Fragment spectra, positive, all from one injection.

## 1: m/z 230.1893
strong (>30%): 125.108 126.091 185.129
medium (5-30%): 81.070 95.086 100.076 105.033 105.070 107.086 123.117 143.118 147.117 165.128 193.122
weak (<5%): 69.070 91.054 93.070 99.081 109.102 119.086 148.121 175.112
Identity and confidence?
Small ions: 147.117 C11H15+, 123.117 C9H15+, 107.086 C8H11+, 105.070 C8H9+, 95.086 C7H11+, 81.070 C6H9+. Elutes at 2.8 min.

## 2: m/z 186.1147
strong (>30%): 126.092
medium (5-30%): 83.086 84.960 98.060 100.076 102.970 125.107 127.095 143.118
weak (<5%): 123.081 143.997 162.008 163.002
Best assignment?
C9H16NO3+; most likely C9H15NO3 as [M+H]+. No structure assigned. Estimated probability 0.88. Elutes at 3.0 min.
Assigned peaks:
- 83.086 C6H11+
- 98.060 C5H8NO+
- 100.076 C5H10NO+
- 126.092 C7H12NO+

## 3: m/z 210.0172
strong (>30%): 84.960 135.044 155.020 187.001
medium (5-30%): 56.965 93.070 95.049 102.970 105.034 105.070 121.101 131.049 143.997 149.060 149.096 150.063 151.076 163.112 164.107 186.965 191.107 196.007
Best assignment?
Not annotated. Elutes at 2.4 min.

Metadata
Mass spectrometer: Q Exactive
Study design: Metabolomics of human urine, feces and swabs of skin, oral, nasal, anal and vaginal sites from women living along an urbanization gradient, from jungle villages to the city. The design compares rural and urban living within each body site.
Run type: blank
Method: C18 positive ESI, Q Exactive
Study: Amerindians UrbanizationGradient
Tags: feces, urine, skin, urban
MassIVE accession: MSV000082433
